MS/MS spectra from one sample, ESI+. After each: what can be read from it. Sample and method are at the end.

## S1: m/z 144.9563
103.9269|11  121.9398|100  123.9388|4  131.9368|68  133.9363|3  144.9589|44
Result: Reads as inorganic or metal-containing ion. Confidence 0.80. It comes off at 575 s.

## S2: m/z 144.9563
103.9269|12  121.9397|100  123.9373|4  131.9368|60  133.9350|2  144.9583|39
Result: Reads as inorganic or metal-containing ion. Confidence 0.80. It comes off at 576 s.

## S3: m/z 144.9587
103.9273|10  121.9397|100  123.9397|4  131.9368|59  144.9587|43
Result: Reads as inorganic or metal-containing ion. Confidence 0.80. It comes off at 578 s.

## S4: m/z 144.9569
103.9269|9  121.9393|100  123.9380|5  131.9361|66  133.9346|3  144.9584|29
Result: Reads as inorganic or metal-containing ion. Confidence 0.80. It comes off at 580 s.

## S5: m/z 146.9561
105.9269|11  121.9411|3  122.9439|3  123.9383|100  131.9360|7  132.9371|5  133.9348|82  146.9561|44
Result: Reads as inorganic or metal-containing ion. Confidence 0.80. It comes off at 584 s.

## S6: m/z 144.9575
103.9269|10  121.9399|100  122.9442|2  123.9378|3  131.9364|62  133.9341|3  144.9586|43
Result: Reads as inorganic or metal-containing ion. Confidence 0.80. It comes off at 585 s.

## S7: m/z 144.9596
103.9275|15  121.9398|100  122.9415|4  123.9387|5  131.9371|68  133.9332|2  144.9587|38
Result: Reads as inorganic or metal-containing ion. Confidence 0.80. It comes off at 590 s.

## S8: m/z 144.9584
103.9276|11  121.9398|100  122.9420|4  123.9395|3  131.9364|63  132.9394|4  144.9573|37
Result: Reads as inorganic or metal-containing ion. Confidence 0.80. It comes off at 591 s.

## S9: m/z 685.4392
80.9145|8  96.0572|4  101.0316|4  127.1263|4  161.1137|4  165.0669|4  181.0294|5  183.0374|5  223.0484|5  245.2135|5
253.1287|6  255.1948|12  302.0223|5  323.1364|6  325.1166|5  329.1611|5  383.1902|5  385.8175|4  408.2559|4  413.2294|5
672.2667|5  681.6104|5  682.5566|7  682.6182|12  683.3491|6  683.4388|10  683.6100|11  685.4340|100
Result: Best ion formula, uncertain: C42H63NaO4P+. This ion alone may not settle the call. It comes off at 595 s.

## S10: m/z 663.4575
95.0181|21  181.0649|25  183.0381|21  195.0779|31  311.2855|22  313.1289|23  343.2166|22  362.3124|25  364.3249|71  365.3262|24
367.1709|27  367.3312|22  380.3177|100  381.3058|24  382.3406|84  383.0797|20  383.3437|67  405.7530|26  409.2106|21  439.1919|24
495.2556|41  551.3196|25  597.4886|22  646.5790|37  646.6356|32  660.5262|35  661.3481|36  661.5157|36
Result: Composition C42H64O4P+; not identified further. A better scan would help confirm this. It comes off at 597 s.

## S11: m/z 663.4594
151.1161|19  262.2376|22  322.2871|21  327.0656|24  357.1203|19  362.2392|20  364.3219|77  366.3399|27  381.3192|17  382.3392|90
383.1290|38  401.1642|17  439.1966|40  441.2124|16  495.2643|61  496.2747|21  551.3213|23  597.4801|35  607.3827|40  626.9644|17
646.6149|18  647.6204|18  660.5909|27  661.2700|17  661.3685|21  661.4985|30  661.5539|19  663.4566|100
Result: Composition C42H64O4P+; not identified further. A better scan would help confirm this. It comes off at 598 s.

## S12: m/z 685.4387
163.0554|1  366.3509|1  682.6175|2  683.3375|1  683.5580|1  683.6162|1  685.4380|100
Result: Composition C42H63NaO4P+; not identified further. This ion alone may not settle the call. It comes off at 599 s.

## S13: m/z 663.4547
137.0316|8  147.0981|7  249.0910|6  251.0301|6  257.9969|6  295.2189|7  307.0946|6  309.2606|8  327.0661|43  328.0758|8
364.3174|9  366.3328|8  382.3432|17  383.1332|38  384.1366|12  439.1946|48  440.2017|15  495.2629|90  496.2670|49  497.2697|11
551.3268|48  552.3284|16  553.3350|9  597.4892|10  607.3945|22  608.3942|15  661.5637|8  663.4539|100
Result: Composition C42H64O4P+; not identified further. A better scan would help confirm this. It comes off at 600 s.

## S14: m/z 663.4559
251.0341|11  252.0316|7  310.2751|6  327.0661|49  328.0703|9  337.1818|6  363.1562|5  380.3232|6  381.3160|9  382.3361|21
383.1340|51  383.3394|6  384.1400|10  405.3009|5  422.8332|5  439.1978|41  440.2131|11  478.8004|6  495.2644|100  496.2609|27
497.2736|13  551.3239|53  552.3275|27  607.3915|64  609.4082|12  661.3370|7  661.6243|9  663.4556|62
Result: [M+H]+ of C42H63O4P; probably Tris(2,4-di-tert-butylphenyl)phosphate, CC(C)(C)c1ccc(OP(=O)(Oc2ccc(C(C)(C)C)cc2C(C)(C)C)Oc2ccc(C(C)(C)C)cc2C(C)(C)C)c(C(C)(C)C)c1 or a near isomer. It comes off at 601 s.

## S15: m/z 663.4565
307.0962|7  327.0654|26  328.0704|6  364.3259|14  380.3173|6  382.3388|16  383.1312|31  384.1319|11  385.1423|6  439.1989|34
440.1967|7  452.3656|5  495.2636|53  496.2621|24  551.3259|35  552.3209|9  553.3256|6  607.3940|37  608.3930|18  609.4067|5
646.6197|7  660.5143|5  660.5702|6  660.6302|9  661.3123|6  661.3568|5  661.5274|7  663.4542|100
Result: [M+H]+ of C42H63O4P; a weak lead is Tris(2,4-di-tert-butylphenyl)phosphate, CC(C)(C)c1ccc(OP(=O)(Oc2ccc(C(C)(C)C)cc2C(C)(C)C)Oc2ccc(C(C)(C)C)cc2C(C)(C)C)c(C(C)(C)C)c1 or something close to it. It comes off at 601 s.

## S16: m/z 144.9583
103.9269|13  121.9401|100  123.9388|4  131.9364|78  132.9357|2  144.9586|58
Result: Reads as inorganic or metal-containing ion. Confidence 0.80. It comes off at 602 s.

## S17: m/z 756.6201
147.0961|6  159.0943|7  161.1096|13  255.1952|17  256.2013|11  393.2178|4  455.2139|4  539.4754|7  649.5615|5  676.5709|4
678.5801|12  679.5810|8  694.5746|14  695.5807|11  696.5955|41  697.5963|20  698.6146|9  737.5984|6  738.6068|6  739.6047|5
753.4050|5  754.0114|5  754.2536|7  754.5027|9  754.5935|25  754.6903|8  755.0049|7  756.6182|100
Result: Best ion formula, uncertain: C47H82NO6+. A better scan would help confirm this. It comes off at 603 s.

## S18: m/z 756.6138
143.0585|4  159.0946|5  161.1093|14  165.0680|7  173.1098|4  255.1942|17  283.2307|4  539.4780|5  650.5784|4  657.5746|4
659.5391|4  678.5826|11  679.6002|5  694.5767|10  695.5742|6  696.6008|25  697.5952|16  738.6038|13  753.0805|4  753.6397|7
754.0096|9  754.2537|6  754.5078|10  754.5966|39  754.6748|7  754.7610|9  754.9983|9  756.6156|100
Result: Best ion formula, uncertain: C47H82NO6+. A better scan would help confirm this. It comes off at 604 s.

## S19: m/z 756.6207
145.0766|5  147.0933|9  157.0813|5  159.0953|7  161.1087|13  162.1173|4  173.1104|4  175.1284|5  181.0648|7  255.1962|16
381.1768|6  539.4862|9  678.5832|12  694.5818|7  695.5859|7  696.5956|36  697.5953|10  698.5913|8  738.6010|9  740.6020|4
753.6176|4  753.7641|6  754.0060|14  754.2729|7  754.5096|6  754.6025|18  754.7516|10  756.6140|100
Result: Best ion formula, uncertain: C47H82NO6+. A better scan would help confirm this. It comes off at 605 s.

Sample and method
MS platform: maXis
Run details: run type: blank
Project: 20200205 FecalKit LCMS Evaluation
Repository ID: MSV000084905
